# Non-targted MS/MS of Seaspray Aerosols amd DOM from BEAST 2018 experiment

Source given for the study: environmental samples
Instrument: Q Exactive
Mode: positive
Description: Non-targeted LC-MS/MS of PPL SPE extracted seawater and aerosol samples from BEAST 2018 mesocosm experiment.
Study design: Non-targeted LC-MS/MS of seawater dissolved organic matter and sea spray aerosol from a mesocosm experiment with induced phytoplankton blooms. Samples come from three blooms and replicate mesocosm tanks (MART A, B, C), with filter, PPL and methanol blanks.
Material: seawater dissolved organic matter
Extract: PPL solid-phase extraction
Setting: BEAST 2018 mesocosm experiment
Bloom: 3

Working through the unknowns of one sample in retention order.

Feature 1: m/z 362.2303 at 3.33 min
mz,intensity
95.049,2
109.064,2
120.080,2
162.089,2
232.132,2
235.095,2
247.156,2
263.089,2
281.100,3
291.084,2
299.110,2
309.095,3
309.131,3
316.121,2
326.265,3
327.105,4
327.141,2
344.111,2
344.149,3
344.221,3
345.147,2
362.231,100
Tentative composition C21H32NO4+.

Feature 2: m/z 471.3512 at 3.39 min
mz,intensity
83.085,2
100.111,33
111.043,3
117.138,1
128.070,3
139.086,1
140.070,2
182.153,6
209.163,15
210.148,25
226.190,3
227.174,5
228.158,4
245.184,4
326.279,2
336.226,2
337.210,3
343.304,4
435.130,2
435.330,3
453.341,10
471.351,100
Tentatively NCCCCCCNC(=O)CCCCC(=O)NCCCCCCNC(=O)CCCCC(=O)O or a related isomer (C24H46N4O5, [M+H]+).
Assigned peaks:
- 471.351 C24H47N4O5+ (precursor)
- 453.341 C24H45N4O4+ (H2O lost)
- 435.330 C24H43N4O3+ (2 H2O lost)
- 343.304 C18H39N4O2+ (C6H8O3 lost)
- 326.279 C18H36N3O2+ (C6H11NO3 lost)
- 245.184 C12H25N2O3+
- 228.158 C12H22NO3+
- 227.174 C12H23N2O2+
- 226.190 C12H24N3O+
- 210.148 C12H20NO2+
- 209.163 C12H21N2O+
- 182.153 C11H20NO+
- 140.070 C7H10NO2+
- 139.086 C7H11N2O+
- 128.070 C6H10NO2+
- 117.138 C6H17N2+
- 111.043 C6H7O2+
- 100.111 C6H14N+
- 83.085 C6H11+
Candidates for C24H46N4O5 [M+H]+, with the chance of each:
- NCCCCCCNC(=O)CCCCC(=O)NCCCCCCNC(=O)CCCCC(=O)O (0.40)
- none of these (0.60)

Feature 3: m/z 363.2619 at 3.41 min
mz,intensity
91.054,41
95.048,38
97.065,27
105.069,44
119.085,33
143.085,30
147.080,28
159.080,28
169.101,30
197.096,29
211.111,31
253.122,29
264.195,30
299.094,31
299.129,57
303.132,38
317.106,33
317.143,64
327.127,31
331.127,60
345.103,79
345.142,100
Fragments with one fitting formula: 143.085 C11H11+, 119.085 C9H11+, 105.069 C8H9+, 95.048 C6H7O+, 91.054 C7H7+. Formula: undetermined. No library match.

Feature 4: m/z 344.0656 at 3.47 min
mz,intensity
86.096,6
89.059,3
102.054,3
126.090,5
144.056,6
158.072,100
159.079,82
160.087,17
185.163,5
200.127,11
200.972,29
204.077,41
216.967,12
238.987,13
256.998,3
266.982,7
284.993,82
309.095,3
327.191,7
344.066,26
Likely calcium adduct ion: CaC9H22NO8S+.

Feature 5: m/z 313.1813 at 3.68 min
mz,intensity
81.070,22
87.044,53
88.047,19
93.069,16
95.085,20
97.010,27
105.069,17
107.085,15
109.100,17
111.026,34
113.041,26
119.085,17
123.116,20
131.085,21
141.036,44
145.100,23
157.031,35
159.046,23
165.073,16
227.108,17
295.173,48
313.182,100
Fragments with one fitting formula: 123.116 C9H15+, 119.085 C9H11+, 109.100 C8H13+, 107.085 C8H11+, 105.069 C8H9+, 95.085 C7H11+, 93.069 C7H9+, 87.044 C4H7O2+, 81.070 C6H9+. Formula: undetermined. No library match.

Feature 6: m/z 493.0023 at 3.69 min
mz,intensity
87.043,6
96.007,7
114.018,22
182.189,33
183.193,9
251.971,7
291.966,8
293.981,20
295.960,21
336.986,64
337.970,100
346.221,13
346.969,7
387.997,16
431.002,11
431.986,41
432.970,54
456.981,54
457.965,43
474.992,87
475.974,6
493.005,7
Losses from the precursor: H2O to 474.992, H2O + NH3 to 457.965, 2 H2O to 456.981. Fragments with one fitting formula: 114.018 C4H4NO3+, 96.007 C4H2NO2+, 87.043 C4H7O2+. Formula: undetermined. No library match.

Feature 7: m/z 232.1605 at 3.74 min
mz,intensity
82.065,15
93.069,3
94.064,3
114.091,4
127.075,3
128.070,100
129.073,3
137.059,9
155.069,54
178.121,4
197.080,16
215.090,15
Formula: undetermined. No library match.

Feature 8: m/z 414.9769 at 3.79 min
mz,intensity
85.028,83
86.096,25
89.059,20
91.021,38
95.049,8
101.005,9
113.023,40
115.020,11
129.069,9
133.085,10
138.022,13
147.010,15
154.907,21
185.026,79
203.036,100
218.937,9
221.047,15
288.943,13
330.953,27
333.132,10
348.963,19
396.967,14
Losses from the precursor: H2O to 396.967. Fragments with one fitting formula: 133.085 C6H13O3+, 129.069 C10H9+, 113.023 C5H5O3+, 95.049 C6H7O+, 89.059 C4H9O2+, 86.096 C5H12N+, 85.028 C4H5O2+. Formula: undetermined. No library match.

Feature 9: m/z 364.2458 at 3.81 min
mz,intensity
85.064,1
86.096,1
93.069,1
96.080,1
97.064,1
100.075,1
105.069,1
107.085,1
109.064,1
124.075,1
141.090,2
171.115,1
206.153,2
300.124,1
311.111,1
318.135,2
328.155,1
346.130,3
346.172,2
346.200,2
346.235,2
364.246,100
Tentative composition C21H34NO4+.
Assigned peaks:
- 364.246 C21H34NO4+ (precursor)
- 346.235 C21H32NO3+ (H2O lost)
- 206.153 C13H20NO+ (C8H14O3 lost)
- 171.115 C13H15+ (C8H19NO4 lost)
- 141.090 C8H13O2+
- 124.075 C7H10NO+
- 109.064 C7H9O+
- 107.085 C8H11+
- 105.069 C8H9+
- 100.075 C5H10NO+
- 97.064 C6H9O+
- 96.080 C6H10N+
- 93.069 C7H9+
- 86.096 C5H12N+
- 85.064 C5H9O+

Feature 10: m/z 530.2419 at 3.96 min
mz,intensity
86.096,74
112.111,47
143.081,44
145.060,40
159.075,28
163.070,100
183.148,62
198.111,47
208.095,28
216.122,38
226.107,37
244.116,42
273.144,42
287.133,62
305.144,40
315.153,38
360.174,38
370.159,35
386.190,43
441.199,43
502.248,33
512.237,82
Losses from the precursor: CO to 502.248. Fragments with one fitting formula: 159.075 C6H11N2O3+, 145.060 C5H9N2O3+, 143.081 C6H11N2O2+, 112.111 C7H14N+, 86.096 C5H12N+. Formula: undetermined. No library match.

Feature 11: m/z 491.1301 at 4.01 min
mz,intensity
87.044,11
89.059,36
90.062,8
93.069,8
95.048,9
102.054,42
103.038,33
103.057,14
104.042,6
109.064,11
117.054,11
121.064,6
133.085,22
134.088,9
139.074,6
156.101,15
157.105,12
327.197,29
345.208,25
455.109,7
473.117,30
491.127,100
Losses from the precursor: 2 H2O to 455.109. Fragments with one fitting formula: 156.101 C8H14NO2+, 133.085 C6H13O3+, 121.064 C8H9O+, 117.054 C5H9O3+, 109.064 C7H9O+, 103.038 C4H7O3+, 102.054 C4H8NO2+, 95.048 C6H7O+, 93.069 C7H9+, 89.059 C4H9O2+, 87.044 C4H7O2+. Formula: undetermined. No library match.

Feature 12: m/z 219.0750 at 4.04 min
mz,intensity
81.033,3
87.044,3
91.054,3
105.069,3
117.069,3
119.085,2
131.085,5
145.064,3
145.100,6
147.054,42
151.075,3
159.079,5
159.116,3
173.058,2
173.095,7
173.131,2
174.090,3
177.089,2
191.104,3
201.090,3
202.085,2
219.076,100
Tentatively O=C(O)CCn1cnc2ccccc2c1=O or a related isomer (C11H10N2O3, [M+H]+).
Assigned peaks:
- 219.076 C11H11N2O3+ (precursor)
- 151.075 C9H11O2+ (C2N2O lost)
- 147.054 C8H7N2O+ (C3H4O2 lost)
- 145.064 C10H9O+ (CH2N2O2 lost)
- 131.085 C10H11+ (CN2O3 lost)
- 119.085 C9H11+ (C2N2O3 lost)
- 117.069 C9H9+ (C2H2N2O3 lost)
- 105.069 C8H9+ (C3H2N2O3 lost)
- 91.054 C7H7+ (C4H4N2O3 lost)
- 87.044 C4H7O2+ (C7H4N2O lost)
- 81.033 C5H5O+ (C6H6N2O2 lost)
Candidates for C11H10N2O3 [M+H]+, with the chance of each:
- O=C(O)CCn1cnc2ccccc2c1=O (0.14)
- 2-(4-oxoquinazolin-3(4H)-yl)propanoic acid, CC(C(=O)O)n1cnc2ccccc2c1=O (0.03)
- none of these (0.83)

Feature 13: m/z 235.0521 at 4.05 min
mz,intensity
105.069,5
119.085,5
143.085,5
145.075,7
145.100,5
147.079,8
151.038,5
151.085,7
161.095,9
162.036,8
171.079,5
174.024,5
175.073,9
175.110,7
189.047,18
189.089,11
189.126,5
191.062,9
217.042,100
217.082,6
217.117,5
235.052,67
Likely formula C11H10N2O2S ([M+H]+, ion C11H11N2O2S+).
Assigned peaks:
- 235.052 C11H11N2O2S+ (precursor)
- 217.042 C11H9N2OS+ (H2O lost)
- 191.062 C10H11N2S+ (CO2 lost)
- 189.047 C10H9N2S+ (CH2O2 lost)
- 162.036 C9H8NS+ (C2H3NO2 lost)
- 147.079 C10H11O+ (CN2OS lost)
- 145.075 C9H9N2+ (C2H2O2S lost)
- 143.085 C11H11+ (N2O2S lost)
- 119.085 C9H11+ (C2N2O2S lost)
- 105.069 C8H9+ (C3H2N2O2S lost)

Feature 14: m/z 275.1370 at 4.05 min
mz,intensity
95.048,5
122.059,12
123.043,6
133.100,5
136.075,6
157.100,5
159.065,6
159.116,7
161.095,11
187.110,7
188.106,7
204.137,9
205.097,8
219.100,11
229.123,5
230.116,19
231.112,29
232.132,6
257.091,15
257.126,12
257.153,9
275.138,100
Tentative composition C15H19N2O3+.
Assigned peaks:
- 275.138 C15H19N2O3+ (precursor)
- 257.126 C15H17N2O2+ (H2O lost)
- 232.132 C14H18NO2+ (HNCO lost)
- 231.112 C13H15N2O2+ (C2H4O lost)
- 230.116 C14H16NO2+ (CH3NO lost)
- 219.100 C13H15O3+ (C2H4N2 lost)
- 205.097 C11H13N2O2+ (C4H6O lost)
- 204.137 C13H18NO+ (C2HNO2 lost)
- 188.106 C12H14NO+ (C3H5NO2 lost)
- 187.110 C13H15O+ (C2H4N2O2 lost)
- 161.095 C11H13O+ (C4H6N2O2 lost)
- 159.116 C12H15+ (C3H4N2O3 lost)
- 157.100 C12H13+ (C3H6N2O3 lost)
- 136.075 C8H10NO+ (C7H9NO2 lost)
- 133.100 C10H13+ (C5H6N2O3 lost)
- 123.043 C7H7O2+ (C8H12N2O lost)
- 122.059 C7H8NO+ (C8H11NO2 lost)
- 95.048 C6H7O+ (C9H12N2O2 lost)

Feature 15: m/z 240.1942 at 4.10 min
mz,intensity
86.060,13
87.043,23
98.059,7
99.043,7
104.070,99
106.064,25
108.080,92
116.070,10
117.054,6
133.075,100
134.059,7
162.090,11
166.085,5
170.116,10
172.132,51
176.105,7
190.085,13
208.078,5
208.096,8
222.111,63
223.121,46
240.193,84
Likely formula C14H25NO2 ([M+H]+, ion C14H26NO2+). A better scan would help confirm this.
Assigned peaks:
- 240.193 C14H26NO2+ (precursor)
- 172.132 C9H18NO2+ (C5H8 lost)
- 170.116 C9H16NO2+ (C5H10 lost)
- 116.070 C5H10NO2+ (C9H16 lost)
- 108.080 C7H10N+ (C7H16O2 lost)
- 106.064 C7H8N+ (C7H18O2 lost)
- 104.070 C4H10NO2+ (C10H16 lost)
- 99.043 C5H7O2+ (C9H19N lost)
- 98.059 C5H8NO+ (C9H18O lost)
- 87.043 C4H7O2+ (C10H19N lost)
- 86.060 C4H8NO+ (C10H18O lost)
Candidates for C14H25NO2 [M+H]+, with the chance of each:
- CC(C)=CCN(CC=C(C)C)CCCC(=O)O (in silico) (0.10)
- none of these (0.90)
